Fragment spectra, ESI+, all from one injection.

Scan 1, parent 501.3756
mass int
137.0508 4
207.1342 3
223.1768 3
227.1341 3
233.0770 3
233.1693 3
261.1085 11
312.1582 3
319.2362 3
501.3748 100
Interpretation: Tentative composition C26H54NaO7+. Another ion of the same compound would help confirm this. Observed at 7.0 min.

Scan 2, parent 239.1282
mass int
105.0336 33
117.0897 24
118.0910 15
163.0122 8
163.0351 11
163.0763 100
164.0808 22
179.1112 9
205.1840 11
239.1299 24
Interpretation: C13H19O4+; most likely C13H18O4 as [M+H]+. No structure assigned. Likely class: Benzene and substituted derivatives. This scan alone may not settle the call. Observed at 7.1 min.
Peak formulas, by exact mass: 163.0763: C10H11O2+ (loss of C3H8O2); 117.0897: C6H13O2+; 105.0336: C7H5O+

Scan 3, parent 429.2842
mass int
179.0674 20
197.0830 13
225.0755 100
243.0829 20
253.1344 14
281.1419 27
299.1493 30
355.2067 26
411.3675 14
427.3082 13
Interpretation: Composition C23H41O7+; not identified further. This scan alone may not settle the call. Some main peaks are unassigned, so the spectrum may be mixed. Observed at 7.1 min.

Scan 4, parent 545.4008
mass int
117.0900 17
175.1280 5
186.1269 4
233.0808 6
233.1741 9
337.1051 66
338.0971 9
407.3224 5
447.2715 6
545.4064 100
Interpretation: Tentative composition C28H58NaO8+. Another ion of the same compound would help confirm this. Observed at 7.1 min.

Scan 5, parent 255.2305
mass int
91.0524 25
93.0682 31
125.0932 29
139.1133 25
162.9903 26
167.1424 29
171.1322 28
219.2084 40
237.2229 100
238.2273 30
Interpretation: Precursor loses 2 H2O to 219.2084. Formula candidates: C16H31O2+ 0.90. If C16H31O2+: assigned ions: 237.2229 C16H29O+, 219.2084 C16H27+, 167.1424 C11H19O+, 139.1133 C9H15O+, 93.0682 C7H9+. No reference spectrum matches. Observed at 7.2 min.

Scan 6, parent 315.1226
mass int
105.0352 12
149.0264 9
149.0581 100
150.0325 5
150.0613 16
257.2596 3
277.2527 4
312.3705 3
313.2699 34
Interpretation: [M+H]+ of C18H18O5, probably Diethylene glycol dibenzoate, O=C(OCCOCCOC(=O)c1ccccc1)c1ccccc1. This scan alone may not settle the call. Observed at 7.2 min.
Peak formulas, by exact mass: 149.0581: C9H9O2+ (piece *CCOC(=O)c1ccccc1); 105.0352: C7H5O+ benzoyl
Structure candidates for C18H18O5 [M+H]+, most likely first: Diethylene glycol dibenzoate, O=C(OCCOCCOC(=O)c1ccccc1)c1ccccc1 75%; not listed 25%

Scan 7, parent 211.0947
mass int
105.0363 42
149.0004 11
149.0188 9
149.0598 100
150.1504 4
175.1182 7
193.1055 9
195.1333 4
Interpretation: [M+H]+ of C11H14O4, probably 2-(2-Hydroxyethoxy)ethyl benzoate, O=C(OCCOCCO)c1ccccc1. Likely class: Benzene and substituted derivatives. This scan alone may not settle the call. Observed at 7.2 min.
Peak formulas, by exact mass: 149.0598: C9H9O2+ (piece *CCOC(=O)c1ccccc1)
Structure candidates for C11H14O4 [M+H]+, most likely first: 2-(2-Hydroxyethoxy)ethyl benzoate, O=C(OCCOCCO)c1ccccc1 77%; not listed 23%

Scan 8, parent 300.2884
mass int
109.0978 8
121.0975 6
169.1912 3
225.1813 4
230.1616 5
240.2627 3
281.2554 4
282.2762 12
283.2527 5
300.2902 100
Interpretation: Tentative composition C18H38NO2+. Observed at 7.2 min.

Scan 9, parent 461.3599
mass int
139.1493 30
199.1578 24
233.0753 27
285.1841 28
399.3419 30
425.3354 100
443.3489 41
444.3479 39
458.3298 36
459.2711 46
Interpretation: Tentative composition C29H49O4+. Observed at 7.2 min.

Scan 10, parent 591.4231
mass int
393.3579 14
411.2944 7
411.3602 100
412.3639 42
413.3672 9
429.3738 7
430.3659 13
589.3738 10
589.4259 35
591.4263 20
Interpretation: C35H59O7+; most likely C35H58O7 as [M+H]+. No structure assigned. Observed at 7.2 min.
Peak formulas, by exact mass: 591.4263: precursor; 429.3738: C29H49O2+; 411.3602: C29H47O+
Structure candidates for C35H58O7 [M+H]+, most likely first: CCC(CCC(C)C1CCC2C3C(=O)C=C4CC(OC5OC(CO)C(O)C(O)C5O)CCC4(C)C3CCC12C)C(C)C 47%; not listed 53%

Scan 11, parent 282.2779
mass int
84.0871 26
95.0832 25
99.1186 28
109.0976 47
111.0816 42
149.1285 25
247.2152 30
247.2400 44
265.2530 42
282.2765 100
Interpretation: C18H36NO+; most likely C18H35NO as [M+H]+. No structure assigned. Some main peaks are unassigned, so the spectrum may be mixed. Observed at 7.2 min.

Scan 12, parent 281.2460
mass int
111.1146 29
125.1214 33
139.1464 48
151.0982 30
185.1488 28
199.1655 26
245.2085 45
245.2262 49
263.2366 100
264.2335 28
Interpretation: Tentative composition C18H33O2+. Some main peaks are unassigned, so the spectrum may be mixed. Observed at 7.3 min.

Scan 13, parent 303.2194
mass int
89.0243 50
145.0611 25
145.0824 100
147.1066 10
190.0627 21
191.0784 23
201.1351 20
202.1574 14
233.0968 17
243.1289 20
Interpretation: Tentative composition C16H31O5+. This scan alone may not settle the call. Some main peaks are unassigned, so the spectrum may be mixed. Observed at 7.3 min.

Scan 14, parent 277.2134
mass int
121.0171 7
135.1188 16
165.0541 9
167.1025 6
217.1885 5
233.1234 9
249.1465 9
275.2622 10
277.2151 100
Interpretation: Tentative composition C18H29O2+. This scan alone may not settle the call. Observed at 7.4 min.

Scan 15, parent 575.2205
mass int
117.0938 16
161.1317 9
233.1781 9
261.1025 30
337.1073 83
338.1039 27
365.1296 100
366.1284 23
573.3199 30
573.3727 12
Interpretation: Tentative composition C31H36NaO9+. This scan alone may not settle the call. Some main peaks are unassigned, so the spectrum may be mixed. Observed at 7.4 min.

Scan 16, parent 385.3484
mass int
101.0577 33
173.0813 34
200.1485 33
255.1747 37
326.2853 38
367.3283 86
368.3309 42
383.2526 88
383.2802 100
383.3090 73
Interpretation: Tentative composition C27H45O+. This scan alone may not settle the call. Some main peaks are unassigned, so the spectrum may be mixed. Observed at 7.4 min.

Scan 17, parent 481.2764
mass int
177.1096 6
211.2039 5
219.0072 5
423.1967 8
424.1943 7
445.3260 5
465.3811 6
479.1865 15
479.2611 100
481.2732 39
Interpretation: Tentative composition C24H42NaO8+. Another ion of the same compound would help confirm this. Observed at 7.5 min.

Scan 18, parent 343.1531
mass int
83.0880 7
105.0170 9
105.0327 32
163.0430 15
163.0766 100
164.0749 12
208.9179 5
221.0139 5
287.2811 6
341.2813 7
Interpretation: Tentatively Di(propylene glycol) dibenzoate, CC(COCC(C)OC(=O)c1ccccc1)OC(=O)c1ccccc1 (C20H22O5, [M+H]+). This scan alone may not settle the call. Observed at 7.5 min.
Peak formulas, by exact mass: 163.0766: C10H11O2+; 105.0327: C7H5O+; 105.0170: C3H5O4+
Structure candidates for C20H22O5 [M+H]+, most likely first: Di(propylene glycol) dibenzoate, CC(COCC(C)OC(=O)c1ccccc1)OC(=O)c1ccccc1 57%; 2-(2-benzoyloxypropoxy)propyl benzoate, CC(COC(=O)c1ccccc1)OCC(C)OC(=O)c1ccccc1 7%; 3-(3-benzoyloxypropoxy)propyl benzoate, O=C(OCCCOCCCOC(=O)c1ccccc1)c1ccccc1 6%; not listed 30%

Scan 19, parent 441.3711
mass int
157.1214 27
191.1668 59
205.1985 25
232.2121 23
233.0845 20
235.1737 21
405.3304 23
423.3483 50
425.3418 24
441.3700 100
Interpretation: Composition C30H49O2+; not identified further. This scan alone may not settle the call. Some main peaks are unassigned, so the spectrum may be mixed. Observed at 7.5 min.

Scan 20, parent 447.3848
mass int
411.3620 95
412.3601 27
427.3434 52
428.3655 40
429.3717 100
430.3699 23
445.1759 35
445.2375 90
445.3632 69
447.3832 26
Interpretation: Tentative composition C29H51O3+. This scan alone may not settle the call. Some main peaks are unassigned, so the spectrum may be mixed. Observed at 7.6 min.

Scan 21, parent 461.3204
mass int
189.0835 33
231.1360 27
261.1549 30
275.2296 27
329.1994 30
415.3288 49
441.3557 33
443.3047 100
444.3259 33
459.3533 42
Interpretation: Tentative composition C28H45O5+. This scan alone may not settle the call. Some main peaks are unassigned, so the spectrum may be mixed. Observed at 7.6 min.

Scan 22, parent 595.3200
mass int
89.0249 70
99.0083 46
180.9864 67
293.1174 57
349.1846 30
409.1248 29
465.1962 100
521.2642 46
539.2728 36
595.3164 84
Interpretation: Fragments with one fitting formula: 99.0083 C4H3O3+. No confident formula. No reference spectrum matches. Observed at 7.6 min.

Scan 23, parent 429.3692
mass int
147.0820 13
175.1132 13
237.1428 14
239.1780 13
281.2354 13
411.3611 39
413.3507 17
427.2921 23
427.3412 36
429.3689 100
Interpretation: Tentative composition C29H49O2+. This scan alone may not settle the call. Observed at 7.6 min.

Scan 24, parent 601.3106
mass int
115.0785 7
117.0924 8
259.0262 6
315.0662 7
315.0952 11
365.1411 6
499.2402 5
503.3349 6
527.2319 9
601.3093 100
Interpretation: Tentative composition C28H51NaO10P+. This scan alone may not settle the call. Observed at 7.6 min.

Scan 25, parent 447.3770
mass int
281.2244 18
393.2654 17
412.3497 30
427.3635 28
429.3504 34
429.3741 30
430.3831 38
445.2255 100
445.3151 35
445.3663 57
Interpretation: Tentative composition C29H51O3+. This scan alone may not settle the call. Some main peaks are unassigned, so the spectrum may be mixed. Observed at 7.6 min.

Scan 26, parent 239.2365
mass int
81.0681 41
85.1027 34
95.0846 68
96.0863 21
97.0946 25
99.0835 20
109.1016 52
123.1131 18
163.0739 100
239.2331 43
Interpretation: Composition C16H31O+; not identified further. This scan alone may not settle the call. Observed at 7.6 min.

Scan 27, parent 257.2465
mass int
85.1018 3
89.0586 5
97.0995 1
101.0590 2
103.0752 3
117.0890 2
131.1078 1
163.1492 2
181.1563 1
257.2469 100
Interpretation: Composition C16H33O2+; not identified further. Observed at 7.6 min.

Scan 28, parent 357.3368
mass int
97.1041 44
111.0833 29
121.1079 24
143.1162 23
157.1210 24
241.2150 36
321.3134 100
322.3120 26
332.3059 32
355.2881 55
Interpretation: Tentative composition C22H45O3+. This scan alone may not settle the call. Some main peaks are unassigned, so the spectrum may be mixed. Observed at 7.6 min.

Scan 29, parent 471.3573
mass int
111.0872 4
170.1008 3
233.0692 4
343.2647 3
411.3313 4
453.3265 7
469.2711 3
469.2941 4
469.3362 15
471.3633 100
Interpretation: Tentative composition C29H47N2O3+. Another ion of the same compound would help confirm this. Observed at 7.7 min.

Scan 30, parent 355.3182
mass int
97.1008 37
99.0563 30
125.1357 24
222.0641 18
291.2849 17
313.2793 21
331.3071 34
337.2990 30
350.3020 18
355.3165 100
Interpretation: Fragments with one fitting formula: 99.0563 C4H7N2O+, 97.1008 C7H13+. No confident formula. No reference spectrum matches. Observed at 7.7 min.

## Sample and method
Sample origin: Homo sapiens
Instrument: maXis
Treatment: decomposition of donor body outdoors
Material: skin swab
Extract: 80% methanol
Method: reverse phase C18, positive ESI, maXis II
Clinical group: deceased
Title: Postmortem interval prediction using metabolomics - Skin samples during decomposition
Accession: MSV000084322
